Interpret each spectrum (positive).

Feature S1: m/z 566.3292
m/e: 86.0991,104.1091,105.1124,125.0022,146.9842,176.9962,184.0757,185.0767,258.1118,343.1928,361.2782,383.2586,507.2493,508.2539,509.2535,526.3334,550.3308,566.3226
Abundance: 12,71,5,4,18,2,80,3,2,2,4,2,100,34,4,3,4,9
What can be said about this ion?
Tentatively the lipid LPC 20:4 (C28H50NO7P, [M+Na]+). Estimated probability 0.57. RT 6.3 min.
Fragment ions: 146.9842 C4H4O4P+; 184.0757 C12H10NO+; 507.2493 C25H41NaO7P+ loss of C3H9N

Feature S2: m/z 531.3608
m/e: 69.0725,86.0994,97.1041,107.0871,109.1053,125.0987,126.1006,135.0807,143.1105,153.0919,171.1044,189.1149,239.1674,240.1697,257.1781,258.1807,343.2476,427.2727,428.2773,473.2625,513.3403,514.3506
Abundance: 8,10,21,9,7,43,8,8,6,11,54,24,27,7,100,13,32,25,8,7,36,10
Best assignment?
Tentative composition C28H51O9+. Much of the strong signal is not assigned to this ion. RT 6.7 min.

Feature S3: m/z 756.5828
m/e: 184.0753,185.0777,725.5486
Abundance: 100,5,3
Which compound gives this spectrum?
C43H83NO7P+; most likely C43H82NO7P as [M+H]+. No structure assigned. Estimated probability 0.78. RT 8.4 min.

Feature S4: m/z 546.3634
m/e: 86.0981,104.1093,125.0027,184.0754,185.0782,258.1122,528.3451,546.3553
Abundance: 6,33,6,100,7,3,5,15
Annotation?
Probably LPC 20:3, C28H52NO7P, as [M+H]+. Estimated probability 0.73. RT 6.5 min.
Fragment ions: 86.0981 C5H12N+; 184.0754 C12H10NO+; 528.3451 C28H51NO6P+ loss of H2O; 546.3553 precursor

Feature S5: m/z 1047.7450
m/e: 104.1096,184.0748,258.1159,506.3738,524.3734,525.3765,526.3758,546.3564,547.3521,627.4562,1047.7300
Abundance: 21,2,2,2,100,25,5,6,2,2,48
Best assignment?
Ion formula C52H109N2O14P2+; adduct and structure open. Much of the strong signal is not assigned to this ion. RT 7.1 min.

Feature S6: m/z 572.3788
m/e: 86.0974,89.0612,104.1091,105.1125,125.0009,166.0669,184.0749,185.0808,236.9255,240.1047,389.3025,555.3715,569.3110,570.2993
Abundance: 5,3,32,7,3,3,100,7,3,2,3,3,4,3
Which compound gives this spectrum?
Tentatively the lipid LPC 22:4 (C30H54NO7P, [M+H]+). Estimated probability 0.52. RT 6.7 min.
Fragment ions: 86.0974 C5H12N+

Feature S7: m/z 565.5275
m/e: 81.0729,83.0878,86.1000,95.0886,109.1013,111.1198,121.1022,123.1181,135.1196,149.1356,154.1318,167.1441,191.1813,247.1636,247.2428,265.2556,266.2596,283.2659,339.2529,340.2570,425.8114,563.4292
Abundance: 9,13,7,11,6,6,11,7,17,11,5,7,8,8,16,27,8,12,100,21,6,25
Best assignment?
Tentative composition C36H69O4+. Estimated probability 0.67. RT 8.5 min.
Fragment ions: 109.1013 C8H13+; 121.1022 C9H13+; 123.1181 C9H15+; 167.1441 C11H19O+; 191.1813 C14H23+; 247.2428 C18H31+; 283.2659 C18H35O2+; 339.2529 C20H35O4+

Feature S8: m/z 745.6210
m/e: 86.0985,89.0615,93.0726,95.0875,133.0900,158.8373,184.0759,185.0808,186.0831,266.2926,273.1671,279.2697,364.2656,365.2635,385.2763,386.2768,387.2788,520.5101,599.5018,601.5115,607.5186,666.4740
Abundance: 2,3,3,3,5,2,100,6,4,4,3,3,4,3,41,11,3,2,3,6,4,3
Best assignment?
Probably SM 37:1;O2, C42H85N2O6P, as [M+H]+. Estimated probability 0.90. RT 8.1 min.
Fragment ions: 184.0759 C12H10NO+; 607.5186 C33H72N2O5P+

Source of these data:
Organism or sample type: Homo sapiens
Instrument: maXis
Material: blood serum
Clinical group: inflammatory bowel disease
Title: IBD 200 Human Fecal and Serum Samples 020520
